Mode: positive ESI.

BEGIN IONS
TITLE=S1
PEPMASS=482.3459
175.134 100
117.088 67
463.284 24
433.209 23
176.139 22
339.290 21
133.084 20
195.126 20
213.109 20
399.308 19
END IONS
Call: Formula: undetermined. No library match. Retention time: 351 s.

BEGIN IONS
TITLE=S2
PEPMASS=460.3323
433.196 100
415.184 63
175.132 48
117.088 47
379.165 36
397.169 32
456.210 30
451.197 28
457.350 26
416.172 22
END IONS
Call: Formula: undetermined. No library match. Retention time: 352 s.

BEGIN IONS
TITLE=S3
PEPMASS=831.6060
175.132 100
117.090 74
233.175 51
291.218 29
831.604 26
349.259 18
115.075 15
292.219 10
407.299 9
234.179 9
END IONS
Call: Likely CC(O)COC(C)COC(C)COC(C)COC(C)COC(C)COC(C)COC(C)COC(C)COC(C)COC(C)COC(C)COC(C)COC(C)CO (C42H86O15, [M+H]+). Likely class: Organooxygen compounds. (p = 0.74). Retention time: 353 s.
Structure candidates for C42H86O15 [M+H]+, most likely first: CC(O)COC(C)COC(C)COC(C)COC(C)COC(C)COC(C)COC(C)COC(C)COC(C)COC(C)COC(C)COC(C)COC(C)CO, p=74%; other, p=26%
Assigned peaks: 115.075 C6H11O2+; 117.090 C6H13O2+; 175.132 C9H19O3+; 233.175 C12H25O4+; 349.259 C18H37O6+; 407.299 C21H43O7+; 831.604 C42H87O15+ (precursor)

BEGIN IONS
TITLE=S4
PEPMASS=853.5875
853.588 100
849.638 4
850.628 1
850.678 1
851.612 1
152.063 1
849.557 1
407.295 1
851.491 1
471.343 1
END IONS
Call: Ion formula probably C42H86NaO15+. Another ion of the same compound would help confirm this. Retention time: 354 s.

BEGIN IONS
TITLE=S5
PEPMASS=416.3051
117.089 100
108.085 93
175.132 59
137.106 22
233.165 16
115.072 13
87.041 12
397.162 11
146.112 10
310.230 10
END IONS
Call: Formula: undetermined. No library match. Retention time: 356 s.

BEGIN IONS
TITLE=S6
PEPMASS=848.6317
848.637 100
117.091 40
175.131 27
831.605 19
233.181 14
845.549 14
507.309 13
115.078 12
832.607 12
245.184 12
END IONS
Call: Precursor loses NH3 to 831.605. Fragments with one fitting formula: 117.091 C6H13O2+. Formula: undetermined. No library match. Retention time: 357 s.

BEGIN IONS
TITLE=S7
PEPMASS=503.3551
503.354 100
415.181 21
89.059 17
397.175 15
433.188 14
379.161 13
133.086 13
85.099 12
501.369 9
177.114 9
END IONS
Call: Fragments with one fitting formula: 133.086 C6H13O3+. Formula: undetermined. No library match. Retention time: 359 s.

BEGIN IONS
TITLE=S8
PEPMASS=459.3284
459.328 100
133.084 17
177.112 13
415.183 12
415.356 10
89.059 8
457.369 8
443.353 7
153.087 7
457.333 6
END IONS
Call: Ion formula probably C23H48NaO7+. Another ion of the same compound would help confirm this. Retention time: 359 s.

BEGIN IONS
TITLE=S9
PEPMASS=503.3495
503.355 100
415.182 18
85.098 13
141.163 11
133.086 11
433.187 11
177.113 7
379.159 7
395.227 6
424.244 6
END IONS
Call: Fragments with one fitting formula: 141.163 C10H21+, 133.086 C6H13O3+. Formula: undetermined. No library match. Retention time: 359 s.

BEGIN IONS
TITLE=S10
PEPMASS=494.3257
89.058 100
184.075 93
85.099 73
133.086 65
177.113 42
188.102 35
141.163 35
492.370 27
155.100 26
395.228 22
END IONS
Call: Fragments with one fitting formula: 141.163 C10H21+, 133.086 C6H13O3+. Formula: undetermined. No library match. Retention time: 359 s.

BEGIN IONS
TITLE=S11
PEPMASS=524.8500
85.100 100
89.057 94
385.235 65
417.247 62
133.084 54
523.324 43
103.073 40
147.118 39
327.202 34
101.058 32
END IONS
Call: Formula: undetermined. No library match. Retention time: 359 s.

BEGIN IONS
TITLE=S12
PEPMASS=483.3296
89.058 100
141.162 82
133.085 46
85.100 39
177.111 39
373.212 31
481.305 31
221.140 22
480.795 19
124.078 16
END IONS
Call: Formula: undetermined. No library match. Retention time: 360 s.

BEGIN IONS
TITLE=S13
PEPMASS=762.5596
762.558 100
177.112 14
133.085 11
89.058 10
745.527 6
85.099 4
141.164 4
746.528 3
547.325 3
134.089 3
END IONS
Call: Ion formula probably C37H80NO14+. A better scan would help confirm this. Retention time: 361 s.

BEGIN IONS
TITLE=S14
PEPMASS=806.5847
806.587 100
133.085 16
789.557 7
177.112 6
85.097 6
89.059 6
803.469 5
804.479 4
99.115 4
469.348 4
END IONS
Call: Precursor loses NH3 to 789.557. Fragments with one fitting formula: 89.059 C4H9O2+. Formula: undetermined. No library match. Retention time: 361 s.

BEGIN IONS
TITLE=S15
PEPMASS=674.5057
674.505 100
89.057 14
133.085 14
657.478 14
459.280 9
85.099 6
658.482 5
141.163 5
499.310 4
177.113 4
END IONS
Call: Ion formula probably C33H72NO12+. Retention time: 362 s.

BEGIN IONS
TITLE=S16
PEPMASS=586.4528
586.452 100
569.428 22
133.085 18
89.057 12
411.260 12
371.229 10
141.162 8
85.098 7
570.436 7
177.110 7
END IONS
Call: The ion is C29H64NO10+. A better scan would help confirm this. Retention time: 363 s.

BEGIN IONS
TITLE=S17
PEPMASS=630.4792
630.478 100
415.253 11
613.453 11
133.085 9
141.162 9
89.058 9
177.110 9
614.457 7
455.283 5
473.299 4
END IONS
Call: Likely formula C31H64O11 ([M+NH4]+, ion C31H68NO11+). Retention time: 363 s.

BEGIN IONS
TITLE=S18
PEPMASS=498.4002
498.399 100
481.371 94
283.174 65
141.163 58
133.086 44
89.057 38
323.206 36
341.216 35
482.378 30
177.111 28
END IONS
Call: Tentatively CCCCCCCCCCOCC(C)OCCOCCOCCOCCOCCOCCO or a related isomer (C25H52O8, [M+NH4]+). Likely class: Organooxygen compounds. (p = 0.53). Retention time: 364 s.
Structure candidates for C25H52O8 [M+NH4]+, most likely first: CCCCCCCCCCOCC(C)OCCOCCOCCOCCOCCOCCO, p=53%; other, p=47%
Assigned peaks: 133.086 C6H13O3+; 141.163 C10H21+; 177.111 C8H17O4+; 283.174 C12H27O7+; 341.216 C15H33O8+; 481.371 C25H53O8+ (NH3 lost); 498.399 C25H56NO8+ (precursor)

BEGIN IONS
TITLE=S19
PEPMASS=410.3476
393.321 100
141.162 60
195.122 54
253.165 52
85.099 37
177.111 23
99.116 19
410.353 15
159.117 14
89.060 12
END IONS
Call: Ion formula probably C21H48NO6+. Another ion of the same compound would help confirm this. (p = 0.84). Retention time: 365 s.
Assigned peaks: 99.116 C7H15+; 159.117 C12H15+; 195.122 C8H19O5+; 253.165 C11H25O6+; 393.321 C21H45O6+ (NH3 lost)

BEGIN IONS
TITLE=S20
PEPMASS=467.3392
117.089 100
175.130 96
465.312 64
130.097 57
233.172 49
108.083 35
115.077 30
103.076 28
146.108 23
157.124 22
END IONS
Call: Ion formula probably C27H47O6+. A better scan would help confirm this. Some main peaks are unassigned, so the spectrum may be mixed. Retention time: 366 s.

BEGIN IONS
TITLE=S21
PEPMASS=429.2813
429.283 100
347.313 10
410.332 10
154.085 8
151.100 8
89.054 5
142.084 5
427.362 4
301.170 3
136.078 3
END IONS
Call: Formula: undetermined. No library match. Retention time: 366 s.

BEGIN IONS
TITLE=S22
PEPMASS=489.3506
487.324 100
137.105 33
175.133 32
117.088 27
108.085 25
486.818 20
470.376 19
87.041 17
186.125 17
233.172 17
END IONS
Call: Formula: undetermined. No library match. Retention time: 367 s.

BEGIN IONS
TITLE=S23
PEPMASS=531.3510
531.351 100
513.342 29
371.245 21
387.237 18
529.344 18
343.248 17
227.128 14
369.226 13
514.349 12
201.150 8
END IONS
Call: Ion formula probably C26H52NaO9+. Another ion of the same compound would help confirm this. Retention time: 367 s.

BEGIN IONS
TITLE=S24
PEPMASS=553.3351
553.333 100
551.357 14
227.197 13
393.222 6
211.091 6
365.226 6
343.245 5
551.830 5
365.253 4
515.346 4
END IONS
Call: Ion formula probably C30H49O9+. A better scan would help confirm this. Retention time: 367 s.

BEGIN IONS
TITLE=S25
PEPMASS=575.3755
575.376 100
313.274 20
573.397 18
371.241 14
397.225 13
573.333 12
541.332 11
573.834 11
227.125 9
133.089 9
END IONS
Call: Ion formula probably C28H56NaO10+. A better scan would help confirm this. Retention time: 367 s.

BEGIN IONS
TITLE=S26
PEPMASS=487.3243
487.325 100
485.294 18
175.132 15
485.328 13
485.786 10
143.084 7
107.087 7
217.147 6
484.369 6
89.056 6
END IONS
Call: Ion formula probably C24H48NaO8+. Another ion of the same compound would help confirm this. Retention time: 368 s.

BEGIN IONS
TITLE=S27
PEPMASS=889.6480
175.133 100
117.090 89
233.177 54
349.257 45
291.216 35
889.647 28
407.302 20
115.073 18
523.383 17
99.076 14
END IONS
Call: [M+H]+ of C45H92O16; best candidate, uncertain: CC(O)COC(C)COC(C)COC(C)COC(C)COC(C)COC(C)COC(C)COC(C)COC(C)COC(C)COC(C)COC(C)COC(C)COC(C)CO. A better scan would help confirm this. (p = 0.65). Retention time: 371 s.
Structure candidates for C45H92O16 [M+H]+, most likely first: CC(O)COC(C)COC(C)COC(C)COC(C)COC(C)COC(C)COC(C)COC(C)COC(C)COC(C)COC(C)COC(C)COC(C)COC(C)CO, p=65%; other, p=35%
Assigned peaks: 117.090 C6H13O2+; 175.133 C9H19O3+; 291.216 C15H31O5+; 349.257 C18H37O6+; 523.383 C27H55O9+; 889.647 C45H93O16+ (precursor)

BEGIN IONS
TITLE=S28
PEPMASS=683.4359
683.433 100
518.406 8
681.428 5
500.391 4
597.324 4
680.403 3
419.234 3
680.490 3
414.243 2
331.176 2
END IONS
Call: Ion formula probably C37H63O11+. A better scan would help confirm this. Retention time: 373 s.

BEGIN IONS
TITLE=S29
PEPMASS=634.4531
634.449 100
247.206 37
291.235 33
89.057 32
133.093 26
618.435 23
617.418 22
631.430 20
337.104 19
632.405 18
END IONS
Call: Ion formula probably C33H64NO10+. Retention time: 374 s.

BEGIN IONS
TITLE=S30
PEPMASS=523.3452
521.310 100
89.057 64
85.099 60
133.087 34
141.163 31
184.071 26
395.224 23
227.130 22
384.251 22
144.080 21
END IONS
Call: Fragments with one fitting formula: 144.080 C10H10N+. Formula: undetermined. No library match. Retention time: 375 s.

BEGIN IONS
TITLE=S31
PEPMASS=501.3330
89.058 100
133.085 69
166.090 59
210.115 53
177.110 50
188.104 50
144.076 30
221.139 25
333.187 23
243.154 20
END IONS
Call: Fragments with one fitting formula: 144.076 C5H10N3O2+. Formula: undetermined. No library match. Retention time: 379 s.

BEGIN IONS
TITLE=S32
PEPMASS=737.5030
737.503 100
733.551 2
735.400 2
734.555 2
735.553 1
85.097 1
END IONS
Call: Ion formula probably C36H74NaO13+. A better scan would help confirm this. Retention time: 379 s.

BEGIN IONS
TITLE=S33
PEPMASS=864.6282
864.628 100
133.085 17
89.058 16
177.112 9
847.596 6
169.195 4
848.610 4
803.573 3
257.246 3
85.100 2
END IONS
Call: Ion formula probably C42H90NO16+. A better scan would help confirm this. (p = 0.73). Retention time: 380 s.
Structure candidates for C42H86O16 [M+NH4]+, most likely first: CCCCCCCCCCCCOCCOCCOCCOCCOCCOCCOCCOCCOCCOCCOCCOCCOCCOCCOCCO, p=24%; other, p=76%
Assigned peaks: 133.085 C6H13O3+; 169.195 C12H25+; 177.112 C8H17O4+; 257.246 C16H33O2+; 803.573 C40H83O15+ (C2H7NO lost); 847.596 C42H87O16+ (NH3 lost); 864.628 C42H90NO16+ (precursor)

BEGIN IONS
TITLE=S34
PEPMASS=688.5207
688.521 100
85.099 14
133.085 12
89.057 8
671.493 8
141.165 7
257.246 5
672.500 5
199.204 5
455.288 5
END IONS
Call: The ion is C34H74NO12+. Retention time: 380 s.
